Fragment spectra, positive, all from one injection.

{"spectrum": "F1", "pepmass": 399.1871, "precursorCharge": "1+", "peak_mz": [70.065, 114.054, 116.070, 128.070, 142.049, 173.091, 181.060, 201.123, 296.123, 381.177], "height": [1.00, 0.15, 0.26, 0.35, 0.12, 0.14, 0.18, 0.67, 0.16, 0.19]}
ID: Ion C17H27N4O7+, likely [M+H]+ of C17H26N4O7; structure open. A better scan would help confirm this. Confidence 0.77. RT = 239 s Energy setting: 35.
Assigned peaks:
- 381.177 = C17H25N4O6+ (loss of H2O)
- 296.123 = C13H18N3O5+ (loss of C4H9NO2)
- 201.123 = C9H17N2O3+ (loss of C8H10N2O4)
- 181.060 = C8H9N2O3+
- 173.091 = C7H13N2O3+
- 142.049 = C6H8NO3+
- 128.070 = C6H10NO2+
- 116.070 = C5H10NO2+
- 114.054 = C5H8NO2+
- 70.065 = C4H8N+

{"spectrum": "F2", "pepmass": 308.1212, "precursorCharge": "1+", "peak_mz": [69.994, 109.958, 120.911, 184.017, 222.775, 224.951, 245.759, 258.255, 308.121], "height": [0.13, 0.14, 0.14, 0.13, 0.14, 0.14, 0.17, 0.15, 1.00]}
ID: Ion formula C12H19N3NaO5+; adduct and structure open. This ion alone may not settle the call. RT = 226 s Energy setting: 35.

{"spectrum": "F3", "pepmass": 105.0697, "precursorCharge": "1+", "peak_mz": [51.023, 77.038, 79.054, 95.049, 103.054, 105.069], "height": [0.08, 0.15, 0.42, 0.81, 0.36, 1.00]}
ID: Ion formula C8H9+; adduct and structure open. RT = 227 s Energy setting: 35.

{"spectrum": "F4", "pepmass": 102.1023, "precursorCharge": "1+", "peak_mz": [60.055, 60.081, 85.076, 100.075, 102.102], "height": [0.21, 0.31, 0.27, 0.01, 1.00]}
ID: Tentatively 2-propylguanidine, CCCN=C(N)N (C4H11N3, [M+H]+). Likely class: Organonitrogen compounds. Confidence 0.53. RT = 243 s Energy setting: 35.
Chance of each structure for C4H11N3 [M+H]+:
- 53% 2-propylguanidine, CCCN=C(N)N
- 47% none of these
Assigned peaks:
- 102.102 = C4H12N3+ (precursor)
- 85.076 = C4H9N2+ (loss of NH3)
- 60.081 = C3H10N+ (loss of CH2N2)

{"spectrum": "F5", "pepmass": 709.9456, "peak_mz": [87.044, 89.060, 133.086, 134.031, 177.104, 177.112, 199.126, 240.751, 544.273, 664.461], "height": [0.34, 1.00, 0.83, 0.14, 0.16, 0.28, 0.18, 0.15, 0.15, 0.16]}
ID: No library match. Formula: undetermined. The spectrum may be mixed. RT = 242 s Energy setting: 35.

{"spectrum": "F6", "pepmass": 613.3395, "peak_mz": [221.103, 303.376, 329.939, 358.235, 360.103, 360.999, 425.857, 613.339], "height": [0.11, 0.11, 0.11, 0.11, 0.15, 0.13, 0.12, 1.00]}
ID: Best ion formula, uncertain: C26H54NaO14+. A better scan would help confirm this. The spectrum may be mixed. RT = 239 s Energy setting: 35.

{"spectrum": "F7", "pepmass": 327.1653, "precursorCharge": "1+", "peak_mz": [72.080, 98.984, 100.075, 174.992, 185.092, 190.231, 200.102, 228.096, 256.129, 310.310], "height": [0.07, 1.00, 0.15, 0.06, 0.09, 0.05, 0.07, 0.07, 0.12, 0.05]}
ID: Best ion formula, uncertain: C14H23N4O5+. This ion alone may not settle the call. Some main peaks are unassigned, so the spectrum may be mixed. The spectrum may be mixed. RT = 237 s Energy setting: 35.

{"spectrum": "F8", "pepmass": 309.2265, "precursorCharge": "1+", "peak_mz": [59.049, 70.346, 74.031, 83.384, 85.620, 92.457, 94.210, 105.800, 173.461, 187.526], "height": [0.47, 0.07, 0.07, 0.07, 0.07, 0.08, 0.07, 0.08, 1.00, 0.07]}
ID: Best ion formula, uncertain: C15H33O6+. A better scan would help confirm this. Some main peaks are unassigned, so the spectrum may be mixed. RT = 222 s Energy setting: 35.

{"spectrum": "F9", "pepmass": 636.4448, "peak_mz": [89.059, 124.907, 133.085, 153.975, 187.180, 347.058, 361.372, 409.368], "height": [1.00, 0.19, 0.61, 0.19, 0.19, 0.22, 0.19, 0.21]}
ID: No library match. Formula: undetermined. The spectrum may be mixed. RT = 229 s Energy setting: 35.

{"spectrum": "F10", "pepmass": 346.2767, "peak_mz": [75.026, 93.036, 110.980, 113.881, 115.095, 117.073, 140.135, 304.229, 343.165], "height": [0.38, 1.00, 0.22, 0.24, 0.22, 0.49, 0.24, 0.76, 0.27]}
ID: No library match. Candidate ion formulas, none certain: C19H40NO2S+ 0.10. Mass differences fit C3H6 to 304.229. RT = 233 s Energy setting: 35.

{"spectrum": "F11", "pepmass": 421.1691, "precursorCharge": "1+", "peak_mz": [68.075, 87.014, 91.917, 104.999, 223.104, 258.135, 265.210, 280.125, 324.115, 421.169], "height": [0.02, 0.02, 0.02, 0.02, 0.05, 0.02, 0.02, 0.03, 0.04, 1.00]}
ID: Ion C17H26N4NaO7+, likely [M+Na]+ of C17H26N4O7; structure open. This ion alone may not settle the call. Confidence 0.77. RT = 239 s Energy setting: 35.
Assigned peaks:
- 421.169 = C17H26N4NaO7+ (precursor)
- 324.115 = C12H19N3NaO6+ (loss of C5H7NO)
- 280.125 = C11H19N3NaO4+ (loss of C6H7NO3)
- 258.135 = C15H18N2O2+•
- 223.104 = C9H16N2NaO3+ (loss of C8H10N2O4)

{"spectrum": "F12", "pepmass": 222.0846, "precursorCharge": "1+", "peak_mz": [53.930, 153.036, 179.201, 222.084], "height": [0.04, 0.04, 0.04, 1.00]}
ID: Ion formula C8H13N3NaO3+; adduct and structure open. This ion alone may not settle the call. RT = 238 s Energy setting: 35.

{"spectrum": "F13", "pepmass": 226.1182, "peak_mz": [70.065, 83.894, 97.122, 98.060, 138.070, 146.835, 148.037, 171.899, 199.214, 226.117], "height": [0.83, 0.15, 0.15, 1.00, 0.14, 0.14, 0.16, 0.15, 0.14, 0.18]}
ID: Best ion formula, uncertain: C10H16N3O3+. Confidence 0.55. The spectrum may be mixed. RT = 241 s Energy setting: 35.
Assigned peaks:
- 226.117 = C10H16N3O3+ (precursor)
- 98.060 = C5H8NO+ (loss of C5H8N2O2)
- 70.065 = C4H8N+ (loss of C6H8N2O3)

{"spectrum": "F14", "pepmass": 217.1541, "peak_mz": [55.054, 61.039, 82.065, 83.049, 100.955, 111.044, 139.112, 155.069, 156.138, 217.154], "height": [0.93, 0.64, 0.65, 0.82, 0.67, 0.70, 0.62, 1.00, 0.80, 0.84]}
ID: Ion formula C10H21N2O3+; adduct and structure open. A better scan would help confirm this. Confidence 0.95. RT = 223 s Energy setting: 35.
Assigned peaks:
- 217.154 = C10H21N2O3+ (precursor)
- 156.138 = C9H18NO+ (loss of CH3NO2)
- 139.112 = C9H15O+ (loss of CH6N2O2)
- 111.044 = C6H7O2+ (loss of C4H14N2O)
- 83.049 = C5H7O+ (loss of C5H14N2O2)
- 82.065 = C5H8N+ (loss of C5H13NO3)
- 55.054 = C4H7+ (loss of C6H14N2O3)

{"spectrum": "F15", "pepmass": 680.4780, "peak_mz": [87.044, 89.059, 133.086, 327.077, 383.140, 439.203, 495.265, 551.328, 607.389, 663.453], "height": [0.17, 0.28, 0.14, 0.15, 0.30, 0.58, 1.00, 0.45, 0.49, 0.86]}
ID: Ion C42H67NO4P+, likely [M+NH4]+ of C42H63O4P; structure open. Confidence 0.85. RT = 229 s Energy setting: 35.
Chance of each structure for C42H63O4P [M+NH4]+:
- 30% Tris(2,4-di-tert-butylphenyl)phosphate, CC(C)(C)c1ccc(OP(=O)(Oc2ccc(C(C)(C)C)cc2C(C)(C)C)Oc2ccc(C(C)(C)C)cc2C(C)(C)C)c(C(C)(C)C)c1
- 70% none of these
Assigned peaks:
- 663.453 = C42H64O4P+ (loss of NH3)
- 607.389 = C38H56O4P+ (loss of C4H11N)
- 551.328 = C34H48O4P+ (loss of C8H19N)
- 495.265 = C30H40O4P+ (loss of C12H27N)
- 439.203 = C26H32O4P+
- 383.140 = C22H24O4P+
- 327.077 = C18H16O4P+

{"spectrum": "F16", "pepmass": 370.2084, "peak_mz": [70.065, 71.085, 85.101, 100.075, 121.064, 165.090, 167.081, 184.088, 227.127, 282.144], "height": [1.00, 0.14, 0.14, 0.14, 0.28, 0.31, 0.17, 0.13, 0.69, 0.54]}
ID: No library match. Formula: undetermined. RT = 236 s Energy setting: 35.

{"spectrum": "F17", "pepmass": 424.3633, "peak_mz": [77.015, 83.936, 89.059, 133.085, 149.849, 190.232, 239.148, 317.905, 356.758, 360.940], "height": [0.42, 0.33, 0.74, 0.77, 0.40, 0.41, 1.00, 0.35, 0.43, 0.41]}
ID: Ion formula C22H50NO6+; adduct and structure open. A better scan would help confirm this. Some main peaks are unassigned, so the spectrum may be mixed. RT = 230 s Energy setting: 35.

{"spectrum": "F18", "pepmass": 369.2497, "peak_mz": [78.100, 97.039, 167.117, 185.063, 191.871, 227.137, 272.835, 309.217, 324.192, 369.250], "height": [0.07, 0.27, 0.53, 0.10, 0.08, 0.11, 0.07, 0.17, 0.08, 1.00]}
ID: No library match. Formula: undetermined. Mass differences fit C2H7N to 324.192. RT = 229 s Energy setting: 35.

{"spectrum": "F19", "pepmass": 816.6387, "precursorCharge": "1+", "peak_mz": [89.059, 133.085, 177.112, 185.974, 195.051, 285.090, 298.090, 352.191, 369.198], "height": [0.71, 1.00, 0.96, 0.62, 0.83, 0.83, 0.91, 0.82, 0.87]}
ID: Best ion formula, uncertain: C42H90NO13+. Confidence 0.72. RT = 233 s Energy setting: 35.
Assigned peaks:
- 195.051 = C9H9NO4+•
- 177.112 = C8H17O4+
- 133.085 = C6H13O3+
- 89.059 = C4H9O2+

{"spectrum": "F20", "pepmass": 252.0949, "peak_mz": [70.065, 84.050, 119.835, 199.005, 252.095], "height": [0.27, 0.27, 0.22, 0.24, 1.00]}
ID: Ion formula C9H15N3NaO4+; adduct and structure open. This ion alone may not settle the call. RT = 225 s Energy setting: 35.

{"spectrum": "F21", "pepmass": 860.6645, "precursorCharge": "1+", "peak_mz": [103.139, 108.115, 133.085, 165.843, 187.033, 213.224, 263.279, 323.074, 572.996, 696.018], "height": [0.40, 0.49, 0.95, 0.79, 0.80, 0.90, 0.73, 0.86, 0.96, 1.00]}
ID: Best ion formula, uncertain: C44H94NO14+. A better scan would help confirm this. Some main peaks are unassigned, so the spectrum may be mixed. RT = 221 s Energy setting: 35.

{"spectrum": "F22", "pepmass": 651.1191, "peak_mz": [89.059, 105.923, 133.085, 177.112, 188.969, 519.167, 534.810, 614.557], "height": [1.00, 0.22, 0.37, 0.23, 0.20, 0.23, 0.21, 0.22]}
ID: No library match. Formula: undetermined. RT = 230 s Energy setting: 35.

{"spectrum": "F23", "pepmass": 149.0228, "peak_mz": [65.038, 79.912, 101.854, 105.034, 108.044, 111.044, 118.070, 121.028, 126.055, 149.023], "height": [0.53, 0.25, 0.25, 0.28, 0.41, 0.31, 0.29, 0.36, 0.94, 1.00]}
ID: Ion formula C8H5O3+; adduct and structure open. A better scan would help confirm this. RT = 235 s Energy setting: 35.

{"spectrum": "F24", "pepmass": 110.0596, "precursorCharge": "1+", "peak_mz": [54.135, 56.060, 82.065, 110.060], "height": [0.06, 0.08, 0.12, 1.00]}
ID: Ion formula C6H8NO+; adduct and structure open. RT = 234 s Energy setting: 35.

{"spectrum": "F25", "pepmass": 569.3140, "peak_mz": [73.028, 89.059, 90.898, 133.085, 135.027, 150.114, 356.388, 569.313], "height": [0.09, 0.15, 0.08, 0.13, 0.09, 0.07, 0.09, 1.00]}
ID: [M+Na]+ of C24H50O13, probably dodecaethylene glycol, OCCOCCOCCOCCOCCOCCOCCOCCOCCOCCOCCOCCO. A better scan would help confirm this. Confidence 0.78. The spectrum may be mixed. RT = 239 s Energy setting: 35.
Chance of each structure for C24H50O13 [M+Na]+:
- 78% dodecaethylene glycol, OCCOCCOCCOCCOCCOCCOCCOCCOCCOCCOCCOCCO
- 22% none of these
Assigned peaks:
- 569.313 = C24H50NaO13+ (precursor)
- 133.085 = C6H13O3+ (piece *CCOCCOCCO)
- 89.059 = C4H9O2+ (piece *CCOCCO)
- 73.028 = C3H5O2+

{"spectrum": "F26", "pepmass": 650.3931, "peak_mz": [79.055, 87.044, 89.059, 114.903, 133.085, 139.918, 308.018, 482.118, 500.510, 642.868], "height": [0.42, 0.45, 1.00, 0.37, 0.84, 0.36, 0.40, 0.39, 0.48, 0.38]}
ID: Tentatively COC(=O)CCOCCOCCOCCOCCOCCOCCOCCOCCOCCOCCOCCOCCO (C28H56O15, [M+NH4]+). RT = 224 s Energy setting: 35.

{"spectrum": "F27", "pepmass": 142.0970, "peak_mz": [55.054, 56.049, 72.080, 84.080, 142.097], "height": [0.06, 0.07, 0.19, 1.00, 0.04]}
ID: Ion C6H12N3O+, likely [M+H]+ of C6H11N3O; structure open. Confidence 0.88. The spectrum may be mixed. RT = 234 s Energy setting: 35.
Chance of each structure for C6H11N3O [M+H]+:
- 4% 2-amino-4-propan-2-yl-1,4-dihydroimidazol-5-one, CC(C)C1N=C(N)NC1=O
- 3% 2-amino-4-propyl-1,4-dihydroimidazol-5-one, CCCC1N=C(N)NC1=O
- 3% 4-amino-5-ethyl-5-methyl-1H-imidazol-2-one, CCC1(C)NC(=O)N=C1N
- 3% 2-amino-4-ethyl-4-methyl-1H-imidazol-5-one, CCC1(C)N=C(N)NC1=O
- 87% none of these
Assigned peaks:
- 142.097 = C6H12N3O+ (precursor)
- 84.080 = C5H10N+ (loss of CH2N2O)
- 72.080 = C4H10N+ (loss of C2H2N2O)
- 56.049 = C3H6N+ (loss of C3H6N2O)
- 55.054 = C4H7+ (loss of C2H5N3O)

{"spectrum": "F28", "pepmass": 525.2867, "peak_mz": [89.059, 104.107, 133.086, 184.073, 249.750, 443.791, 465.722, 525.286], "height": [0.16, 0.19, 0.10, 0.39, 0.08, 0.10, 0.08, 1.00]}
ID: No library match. Formula: undetermined. The spectrum may be mixed. RT = 238 s Energy setting: 35.

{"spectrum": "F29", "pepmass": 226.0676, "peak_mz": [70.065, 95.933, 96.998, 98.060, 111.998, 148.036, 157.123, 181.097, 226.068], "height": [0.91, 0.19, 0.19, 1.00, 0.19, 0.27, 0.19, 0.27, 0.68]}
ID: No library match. Formula: undetermined. The spectrum may be mixed. RT = 242 s Energy setting: 35.

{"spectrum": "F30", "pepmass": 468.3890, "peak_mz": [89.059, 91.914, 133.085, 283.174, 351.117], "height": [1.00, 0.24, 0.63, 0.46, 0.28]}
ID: Ion C24H54NO7+, likely [M+NH4]+ of C24H50O7; structure open. A better scan would help confirm this. Confidence 0.92. RT = 232 s Energy setting: 35.
Chance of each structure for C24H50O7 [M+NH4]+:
- 42% Hexaethylene glycol monododecyl ether, CCCCCCCCCCCCOCCOCCOCCOCCOCCOCCO
- 58% none of these
Assigned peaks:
- 283.174 = C12H27O7+ (loss of C12H27N)

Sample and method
Organism or sample type: Homo sapiens
Acquired on: Obitrap ID-X Tribrid
Study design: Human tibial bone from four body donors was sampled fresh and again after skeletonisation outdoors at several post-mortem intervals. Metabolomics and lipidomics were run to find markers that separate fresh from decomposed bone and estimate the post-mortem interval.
Time: 2-10 days (fresh, pre-placement)
Clinical group: deceased body donor
Method: HILIC, positive ESI, metabolomics
Material: tibial bone
Decomposition stage: Fresh
Dataset: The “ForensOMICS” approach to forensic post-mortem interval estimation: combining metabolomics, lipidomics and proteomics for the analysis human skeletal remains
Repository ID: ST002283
